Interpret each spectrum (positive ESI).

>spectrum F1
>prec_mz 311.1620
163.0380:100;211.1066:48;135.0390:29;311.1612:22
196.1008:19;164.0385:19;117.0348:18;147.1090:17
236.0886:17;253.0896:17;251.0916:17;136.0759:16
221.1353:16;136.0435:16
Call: Unknown. Observed at 1.4 min.

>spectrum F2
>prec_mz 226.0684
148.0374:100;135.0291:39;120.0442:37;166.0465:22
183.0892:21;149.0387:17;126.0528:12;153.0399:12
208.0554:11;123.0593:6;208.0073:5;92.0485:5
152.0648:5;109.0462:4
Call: Candidate ion formulas, none certain: C8H13NNaO5+ (score 0.14, explains 58%). Losses from the precursor: C2H4O2 to 166.0465. Observed at 2.9 min.

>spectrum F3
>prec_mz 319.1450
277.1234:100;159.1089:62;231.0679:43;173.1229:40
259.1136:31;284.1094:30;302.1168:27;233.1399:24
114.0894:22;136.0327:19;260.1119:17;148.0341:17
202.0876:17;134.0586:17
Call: Losses from the precursor: NH3 to 302.1168, H2O + NH3 to 284.1094. Observed at 2.5 min.

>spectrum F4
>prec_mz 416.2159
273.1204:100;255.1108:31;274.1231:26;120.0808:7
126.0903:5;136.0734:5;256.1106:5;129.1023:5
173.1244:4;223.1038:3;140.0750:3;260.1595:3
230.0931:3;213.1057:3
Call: Ion formula probably C22H30N3O5+. Observed at 3.6 min.
Fragment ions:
  120.0808 C8H10N+
  126.0903 C7H12NO+
  129.1023 C6H13N2O+
  255.1108 C15H15N2O2+
  256.1106 C19H14N+
  273.1204 C15H17N2O3+

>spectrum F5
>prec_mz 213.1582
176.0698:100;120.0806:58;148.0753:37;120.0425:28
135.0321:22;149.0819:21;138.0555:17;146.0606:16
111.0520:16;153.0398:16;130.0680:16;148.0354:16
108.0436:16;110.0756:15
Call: Ion formula probably C11H21N2O2+. A better scan would help confirm this. Some main peaks are unassigned, so the spectrum may be mixed. Observed at 0.8 min.

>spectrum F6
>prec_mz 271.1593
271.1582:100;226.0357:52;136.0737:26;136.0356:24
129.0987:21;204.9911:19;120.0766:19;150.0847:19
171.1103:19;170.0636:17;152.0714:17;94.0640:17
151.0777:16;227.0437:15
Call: No confident match or formula. Observed at 2.5 min.

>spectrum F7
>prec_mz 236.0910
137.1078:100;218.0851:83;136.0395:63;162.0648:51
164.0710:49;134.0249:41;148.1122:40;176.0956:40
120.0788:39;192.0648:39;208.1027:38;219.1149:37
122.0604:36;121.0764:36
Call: Likely formula C12H13NO4 ([M+H]+, ion C12H14NO4+). Some main peaks are unassigned, so the spectrum may be mixed. Observed at 0.9 min.

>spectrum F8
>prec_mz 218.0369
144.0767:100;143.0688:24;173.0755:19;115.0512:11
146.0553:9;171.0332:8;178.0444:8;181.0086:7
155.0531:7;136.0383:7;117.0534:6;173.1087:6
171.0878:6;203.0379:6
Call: No annotation. Observed at 2.1 min.

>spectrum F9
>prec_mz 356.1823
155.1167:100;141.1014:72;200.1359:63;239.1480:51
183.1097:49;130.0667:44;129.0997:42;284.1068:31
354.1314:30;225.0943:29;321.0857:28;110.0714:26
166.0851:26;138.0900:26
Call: Ion formula probably C21H26NO4+. A better scan would help confirm this. Some main peaks are unassigned, so the spectrum may be mixed. Observed at 3.4 min.

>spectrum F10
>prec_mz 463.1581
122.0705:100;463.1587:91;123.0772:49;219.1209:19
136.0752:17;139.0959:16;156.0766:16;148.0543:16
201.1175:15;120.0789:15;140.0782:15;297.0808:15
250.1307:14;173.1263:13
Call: Unknown. Observed at 2.8 min.

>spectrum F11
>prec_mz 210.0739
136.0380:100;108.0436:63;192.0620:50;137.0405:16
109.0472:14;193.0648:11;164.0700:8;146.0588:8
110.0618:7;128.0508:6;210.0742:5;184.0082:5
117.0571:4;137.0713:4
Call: Tentatively 2-hydroxy-5-(propanoylamino)benzoic acid, CCC(=O)Nc1ccc(O)c(C(=O)O)c1 (C10H11NO4, [M+H]+). A better scan would help confirm this. Observed at 3.1 min.
Chance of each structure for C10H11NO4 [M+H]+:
  2-hydroxy-5-(propanoylamino)benzoic acid, CCC(=O)Nc1ccc(O)c(C(=O)O)c1: 67%
  something else: 33%
Fragment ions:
  108.0436 C6H6NO+
  136.0380 C7H6NO2+ (C3H6O2 lost)
  146.0588 C9H8NO+ (CH2O2 + H2O lost)
  164.0700 C9H10NO2+ (CH2O2 lost)
  210.0742 precursor

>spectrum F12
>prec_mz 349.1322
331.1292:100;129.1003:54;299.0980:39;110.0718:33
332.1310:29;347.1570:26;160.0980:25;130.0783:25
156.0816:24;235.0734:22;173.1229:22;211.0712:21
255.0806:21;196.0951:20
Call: Low-mass fragments fit 156.0816 C11H10N+. Observed at 2.7 min.

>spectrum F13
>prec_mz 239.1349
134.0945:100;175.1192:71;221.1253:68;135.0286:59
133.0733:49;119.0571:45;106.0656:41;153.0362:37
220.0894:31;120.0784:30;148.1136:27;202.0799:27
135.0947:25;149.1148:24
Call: Candidate ion formulas, none certain: C7H19N4O5+ (score 0.56, explains 59%). The first would be C7H18N4O5 as [M+H]+. Under C7H19N4O5+: main product ions: 221.1253 C7H17N4O4+, 175.1192 C6H15N4O2+, 135.0286 C4H7O5+. Losses from the precursor: H2O to 221.1253, CH2O2 + H2O to 175.1192. Observed at 2.8 min.

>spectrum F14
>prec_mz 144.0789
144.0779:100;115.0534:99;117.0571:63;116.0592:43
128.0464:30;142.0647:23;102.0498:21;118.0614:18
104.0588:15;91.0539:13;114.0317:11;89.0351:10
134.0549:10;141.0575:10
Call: Low-mass fragments fit 142.0647 C10H8N+, 91.0539 C7H7+. Observed at 1.5 min.

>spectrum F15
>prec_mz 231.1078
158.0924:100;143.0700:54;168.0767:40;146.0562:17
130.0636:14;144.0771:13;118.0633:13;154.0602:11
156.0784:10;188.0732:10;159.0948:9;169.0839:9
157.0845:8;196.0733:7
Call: Candidate ion formulas, none certain: C8H15N4O4+ (score 0.82, explains 64%). The first would be C8H14N4O4 as [M+H]+. Under C8H15N4O4+: fragments: 168.0767 C7H10N3O2+, 158.0924 C6H12N3O2+, 154.0602 C6H8N3O2+, 146.0562 C4H8N3O3+, 144.0771 C5H10N3O2+. Observed at 2.7 min.

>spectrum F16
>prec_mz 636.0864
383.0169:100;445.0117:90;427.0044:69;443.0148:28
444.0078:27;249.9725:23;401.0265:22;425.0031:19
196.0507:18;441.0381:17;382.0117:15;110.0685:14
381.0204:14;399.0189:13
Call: Unassigned. Observed at 2.3 min.

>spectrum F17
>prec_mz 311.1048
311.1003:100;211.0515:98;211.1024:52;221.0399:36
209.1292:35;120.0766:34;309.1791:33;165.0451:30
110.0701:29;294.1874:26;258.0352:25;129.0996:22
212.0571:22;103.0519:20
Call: Losses from the precursor: C6H10O4 to 165.0451. Observed at 2.8 min.

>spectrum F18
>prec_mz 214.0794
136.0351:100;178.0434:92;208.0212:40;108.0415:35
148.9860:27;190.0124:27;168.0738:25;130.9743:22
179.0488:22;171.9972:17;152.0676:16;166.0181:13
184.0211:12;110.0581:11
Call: Losses from the precursor: CH2O2 to 168.0738. Observed at 2.4 min.

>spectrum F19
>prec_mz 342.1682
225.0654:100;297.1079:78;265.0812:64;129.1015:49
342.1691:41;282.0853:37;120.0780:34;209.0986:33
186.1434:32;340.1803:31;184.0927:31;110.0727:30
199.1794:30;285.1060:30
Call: Composition C20H24NO4+; not identified further. A better scan would help confirm this. Some main peaks are unassigned, so the spectrum may be mixed. Observed at 3.3 min.

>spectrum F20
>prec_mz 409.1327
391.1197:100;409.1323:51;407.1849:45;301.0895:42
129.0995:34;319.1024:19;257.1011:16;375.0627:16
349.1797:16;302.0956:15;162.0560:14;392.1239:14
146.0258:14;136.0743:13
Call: Losses from the precursor: H2O to 391.1197. Observed at 3.2 min.

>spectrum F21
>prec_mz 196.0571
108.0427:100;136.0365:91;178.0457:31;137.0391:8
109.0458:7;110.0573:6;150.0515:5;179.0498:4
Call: Candidate ion formulas, none certain: C7H11NNaO4+ (score 0.25, explains 77%). Losses from the precursor: H2O to 178.0457, C2H4O2 to 136.0365. Observed at 1.6 min.

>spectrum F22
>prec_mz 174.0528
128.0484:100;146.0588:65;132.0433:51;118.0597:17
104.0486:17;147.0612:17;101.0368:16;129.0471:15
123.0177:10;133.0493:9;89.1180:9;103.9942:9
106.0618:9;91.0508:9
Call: Ion formula probably C8H9NNaO2+. This ion alone may not settle the call. Observed at 3.0 min.

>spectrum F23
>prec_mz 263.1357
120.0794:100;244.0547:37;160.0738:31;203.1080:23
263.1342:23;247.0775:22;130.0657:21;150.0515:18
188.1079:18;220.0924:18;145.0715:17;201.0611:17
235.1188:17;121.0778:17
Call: Unknown. Observed at 2.9 min.

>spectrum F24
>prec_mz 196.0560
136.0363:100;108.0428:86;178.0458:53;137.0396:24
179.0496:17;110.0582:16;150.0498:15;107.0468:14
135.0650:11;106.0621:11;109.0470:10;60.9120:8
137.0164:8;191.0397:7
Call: Losses from the precursor: H2O to 178.0458, CH2O2 to 150.0498. Observed at 2.7 min.

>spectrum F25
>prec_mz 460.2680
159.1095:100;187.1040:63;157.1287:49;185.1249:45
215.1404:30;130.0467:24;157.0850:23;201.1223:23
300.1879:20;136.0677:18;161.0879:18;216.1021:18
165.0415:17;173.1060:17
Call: Unassigned. Observed at 2.6 min.

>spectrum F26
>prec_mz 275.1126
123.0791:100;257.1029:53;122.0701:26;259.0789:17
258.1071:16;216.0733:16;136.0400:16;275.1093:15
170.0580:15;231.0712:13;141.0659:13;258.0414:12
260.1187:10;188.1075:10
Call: Ion formula probably C13H15N4O3+. A better scan would help confirm this. Observed at 0.7 min.
Fragment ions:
  122.0701 C6H8N3+
  136.0400 C7H6NO2+
  141.0659 C6H9N2O2+
  188.1075 C12H14NO+ (CHN3O2 lost)
  257.1029 C13H13N4O2+ (H2O lost)

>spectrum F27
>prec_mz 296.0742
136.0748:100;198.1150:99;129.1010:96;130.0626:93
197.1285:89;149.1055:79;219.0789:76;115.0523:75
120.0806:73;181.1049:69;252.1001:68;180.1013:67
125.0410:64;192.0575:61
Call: Ion formula probably C13H14NO7+. This ion alone may not settle the call. Some main peaks are unassigned, so the spectrum may be mixed. Observed at 3.2 min.

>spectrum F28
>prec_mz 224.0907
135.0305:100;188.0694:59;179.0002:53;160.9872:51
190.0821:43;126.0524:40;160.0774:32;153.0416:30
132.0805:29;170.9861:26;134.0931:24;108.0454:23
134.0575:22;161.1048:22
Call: Likely formula C11H13NO4 ([M+H]+, ion C11H14NO4+). Some main peaks are unassigned, so the spectrum may be mixed. Observed at 1.3 min.

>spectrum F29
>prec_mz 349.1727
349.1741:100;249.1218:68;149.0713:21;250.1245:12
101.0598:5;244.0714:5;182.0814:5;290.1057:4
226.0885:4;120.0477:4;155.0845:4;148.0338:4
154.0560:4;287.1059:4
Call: Ion formula probably C18H25N2O5+. A better scan would help confirm this. Observed at 3.6 min.
Fragment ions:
  101.0598 C5H9O2+
  149.0713 C8H9N2O+
  155.0845 C12H11+
  182.0814 C9H12NO3+
  249.1218 C13H17N2O3+
  349.1741 precursor

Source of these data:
Organisms in the study include: Homo sapiens, Rattus norvegicus
Acquired on: maXis
Preparation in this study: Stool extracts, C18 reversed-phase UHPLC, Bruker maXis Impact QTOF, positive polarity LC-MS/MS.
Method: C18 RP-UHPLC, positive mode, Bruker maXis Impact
Material: stool
Study: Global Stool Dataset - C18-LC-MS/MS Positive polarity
Tags: Stool
Accession: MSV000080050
